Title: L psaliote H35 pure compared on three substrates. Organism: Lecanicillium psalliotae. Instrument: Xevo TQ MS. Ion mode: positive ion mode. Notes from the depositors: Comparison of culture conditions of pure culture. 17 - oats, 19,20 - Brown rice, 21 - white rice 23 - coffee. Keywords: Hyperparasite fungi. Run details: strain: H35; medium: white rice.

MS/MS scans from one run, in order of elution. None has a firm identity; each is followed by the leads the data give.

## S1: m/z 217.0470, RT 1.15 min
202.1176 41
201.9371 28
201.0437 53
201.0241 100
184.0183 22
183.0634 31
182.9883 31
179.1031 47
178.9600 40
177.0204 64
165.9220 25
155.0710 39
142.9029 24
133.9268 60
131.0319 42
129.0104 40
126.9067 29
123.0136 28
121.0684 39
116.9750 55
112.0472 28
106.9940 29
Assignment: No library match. No formula scored well.

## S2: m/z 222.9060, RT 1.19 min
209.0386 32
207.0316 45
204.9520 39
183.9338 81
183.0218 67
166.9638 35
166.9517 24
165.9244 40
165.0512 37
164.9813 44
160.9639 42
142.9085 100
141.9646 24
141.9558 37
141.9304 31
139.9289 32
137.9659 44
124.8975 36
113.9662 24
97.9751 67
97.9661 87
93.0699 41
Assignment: Likely inorganic or metal-containing ion.

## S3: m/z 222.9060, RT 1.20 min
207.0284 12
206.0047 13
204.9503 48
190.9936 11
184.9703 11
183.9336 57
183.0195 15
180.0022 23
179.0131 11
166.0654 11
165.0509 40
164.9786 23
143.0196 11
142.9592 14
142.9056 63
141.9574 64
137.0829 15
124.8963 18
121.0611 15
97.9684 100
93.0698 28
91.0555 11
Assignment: Likely inorganic or metal-containing ion. This scan alone may not settle the call.

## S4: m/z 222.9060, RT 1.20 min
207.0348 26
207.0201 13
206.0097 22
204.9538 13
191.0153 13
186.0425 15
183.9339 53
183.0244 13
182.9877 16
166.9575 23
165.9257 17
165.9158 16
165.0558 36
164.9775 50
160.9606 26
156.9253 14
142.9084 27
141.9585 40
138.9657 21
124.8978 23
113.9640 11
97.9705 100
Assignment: Likely inorganic or metal-containing ion. This scan alone may not settle the call.

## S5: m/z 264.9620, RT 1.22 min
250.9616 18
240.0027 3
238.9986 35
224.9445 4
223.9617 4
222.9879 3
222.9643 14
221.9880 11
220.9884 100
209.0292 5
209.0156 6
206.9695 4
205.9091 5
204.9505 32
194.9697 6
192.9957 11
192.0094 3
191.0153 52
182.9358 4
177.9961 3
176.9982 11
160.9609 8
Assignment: Likely inorganic or metal-containing ion.

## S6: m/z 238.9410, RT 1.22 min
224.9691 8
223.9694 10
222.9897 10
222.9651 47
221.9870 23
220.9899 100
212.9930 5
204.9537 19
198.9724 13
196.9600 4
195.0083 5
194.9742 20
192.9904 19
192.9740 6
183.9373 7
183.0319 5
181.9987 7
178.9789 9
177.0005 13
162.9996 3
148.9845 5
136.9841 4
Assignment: Likely inorganic or metal-containing ion. This scan alone may not settle the call.

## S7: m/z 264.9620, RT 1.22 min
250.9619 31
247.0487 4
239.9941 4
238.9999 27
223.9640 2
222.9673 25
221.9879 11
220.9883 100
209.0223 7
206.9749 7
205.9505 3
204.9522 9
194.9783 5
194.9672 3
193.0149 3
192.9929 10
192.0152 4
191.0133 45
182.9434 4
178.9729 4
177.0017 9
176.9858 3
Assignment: Likely inorganic or metal-containing ion.

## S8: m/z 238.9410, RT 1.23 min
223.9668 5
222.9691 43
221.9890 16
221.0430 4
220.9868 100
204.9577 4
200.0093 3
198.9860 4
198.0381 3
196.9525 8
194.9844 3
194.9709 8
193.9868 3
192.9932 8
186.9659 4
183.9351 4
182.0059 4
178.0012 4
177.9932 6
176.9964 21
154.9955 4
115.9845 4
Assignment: Likely inorganic or metal-containing ion.

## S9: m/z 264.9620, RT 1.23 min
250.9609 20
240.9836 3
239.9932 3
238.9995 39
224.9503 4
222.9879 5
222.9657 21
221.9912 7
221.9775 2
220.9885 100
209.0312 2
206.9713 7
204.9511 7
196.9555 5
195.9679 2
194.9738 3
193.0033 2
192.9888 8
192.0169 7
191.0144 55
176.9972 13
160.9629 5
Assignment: Likely inorganic or metal-containing ion.

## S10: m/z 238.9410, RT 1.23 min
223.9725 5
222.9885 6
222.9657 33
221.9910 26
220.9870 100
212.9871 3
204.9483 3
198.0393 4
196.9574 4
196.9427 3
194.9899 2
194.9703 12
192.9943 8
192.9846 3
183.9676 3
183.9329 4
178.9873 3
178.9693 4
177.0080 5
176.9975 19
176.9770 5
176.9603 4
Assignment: Likely inorganic or metal-containing ion.

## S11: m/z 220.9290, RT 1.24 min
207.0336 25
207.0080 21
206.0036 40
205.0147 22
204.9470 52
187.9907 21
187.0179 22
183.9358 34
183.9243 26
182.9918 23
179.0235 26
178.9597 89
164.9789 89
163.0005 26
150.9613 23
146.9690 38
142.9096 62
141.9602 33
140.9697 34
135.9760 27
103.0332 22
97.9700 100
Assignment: Likely inorganic or metal-containing ion.

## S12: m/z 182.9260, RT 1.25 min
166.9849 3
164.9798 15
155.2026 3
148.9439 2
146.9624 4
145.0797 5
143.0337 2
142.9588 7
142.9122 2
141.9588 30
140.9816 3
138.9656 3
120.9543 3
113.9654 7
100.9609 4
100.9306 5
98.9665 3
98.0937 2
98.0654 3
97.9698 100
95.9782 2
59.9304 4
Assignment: Likely inorganic or metal-containing ion.

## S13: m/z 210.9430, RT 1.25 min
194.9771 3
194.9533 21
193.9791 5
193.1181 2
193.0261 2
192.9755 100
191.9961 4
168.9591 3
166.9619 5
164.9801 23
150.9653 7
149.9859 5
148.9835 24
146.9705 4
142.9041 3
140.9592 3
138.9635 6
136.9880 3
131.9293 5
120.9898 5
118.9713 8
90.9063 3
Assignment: Likely inorganic or metal-containing ion.

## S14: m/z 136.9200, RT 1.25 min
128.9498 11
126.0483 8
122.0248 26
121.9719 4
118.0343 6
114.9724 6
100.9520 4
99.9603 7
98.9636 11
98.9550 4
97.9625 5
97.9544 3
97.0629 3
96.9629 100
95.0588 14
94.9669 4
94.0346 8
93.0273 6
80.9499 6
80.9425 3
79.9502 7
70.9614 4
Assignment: Likely inorganic or metal-containing ion.

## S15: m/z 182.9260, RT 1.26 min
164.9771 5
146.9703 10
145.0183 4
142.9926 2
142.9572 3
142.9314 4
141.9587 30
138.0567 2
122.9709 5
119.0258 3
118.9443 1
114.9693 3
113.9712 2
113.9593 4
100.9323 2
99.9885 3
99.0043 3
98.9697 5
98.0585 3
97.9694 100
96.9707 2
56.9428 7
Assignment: Likely inorganic or metal-containing ion.
